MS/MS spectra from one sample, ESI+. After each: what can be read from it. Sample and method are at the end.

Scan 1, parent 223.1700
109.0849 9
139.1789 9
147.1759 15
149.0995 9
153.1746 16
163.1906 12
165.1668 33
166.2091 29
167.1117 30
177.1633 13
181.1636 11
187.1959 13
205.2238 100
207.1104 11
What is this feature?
Tentative composition C14H23O2+. A better scan would help confirm this. Much of the strong signal is not assigned to this ion. RT 12.2 min.

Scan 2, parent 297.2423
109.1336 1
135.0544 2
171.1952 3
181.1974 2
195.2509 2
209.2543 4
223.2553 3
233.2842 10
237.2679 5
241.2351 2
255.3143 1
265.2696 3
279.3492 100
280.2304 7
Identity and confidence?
Ion formula C18H33O3+; adduct and structure open. A better scan would help confirm this. Much of the strong signal is not assigned to this ion. RT 12.2 min.

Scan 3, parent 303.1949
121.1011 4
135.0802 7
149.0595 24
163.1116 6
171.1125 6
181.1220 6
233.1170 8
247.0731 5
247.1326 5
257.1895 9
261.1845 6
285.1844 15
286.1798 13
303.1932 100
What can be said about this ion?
C19H27O3+; most likely C19H26O3 as [M+H]+. No structure assigned. (p = 0.84). RT 12.2 min.

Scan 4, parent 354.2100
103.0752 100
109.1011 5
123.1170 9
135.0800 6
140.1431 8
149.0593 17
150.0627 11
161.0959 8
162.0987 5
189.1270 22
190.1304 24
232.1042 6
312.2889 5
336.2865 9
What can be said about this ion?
Formula candidates: C19H32NO3S+ 0.09. By mass alone: 140.1431 C9H18N+, 123.1170 C9H15+, 109.1011 C8H13+. RT 12.2 min.

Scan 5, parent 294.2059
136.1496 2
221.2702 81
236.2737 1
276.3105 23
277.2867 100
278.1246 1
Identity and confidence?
Tentative composition C17H28NO3+. Much of the strong signal is not assigned to this ion. RT 12.3 min.

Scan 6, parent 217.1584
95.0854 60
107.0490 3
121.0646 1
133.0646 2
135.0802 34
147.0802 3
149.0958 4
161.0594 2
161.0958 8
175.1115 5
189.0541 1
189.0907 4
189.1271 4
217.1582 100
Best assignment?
Fragments: 189.1271 C13H17O+, 175.1115 C12H15O+, 161.0958 C11H13O+, 149.0958 C10H13O+, 135.0802 C9H11O+, 95.0854 C7H11+. C15H21O+; most likely C15H20O as [M+H]+. No structure assigned. (p = 0.85). RT 12.3 min.

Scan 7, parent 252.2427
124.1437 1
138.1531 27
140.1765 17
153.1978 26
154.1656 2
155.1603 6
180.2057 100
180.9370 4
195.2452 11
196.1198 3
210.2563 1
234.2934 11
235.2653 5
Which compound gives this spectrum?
Ion formula C15H30N3+; adduct and structure open. A better scan would help confirm this. Much of the strong signal is not assigned to this ion. RT 12.3 min.

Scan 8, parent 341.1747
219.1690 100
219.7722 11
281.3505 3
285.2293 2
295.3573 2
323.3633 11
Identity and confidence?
Ion formula C21H25O4+; adduct and structure open. A better scan would help confirm this. Much of the strong signal is not assigned to this ion. RT 12.4 min.

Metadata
Species: Homo sapiens
Acquired on: LTQ Orbitrap Velos
This injection: time: 12 h; material: primary human airway epithelial cells; treatment: mock infection; method: lipidomics LC-MS/MS positive mode, HSS T3 column, LTQ Orbitrap Velos
Data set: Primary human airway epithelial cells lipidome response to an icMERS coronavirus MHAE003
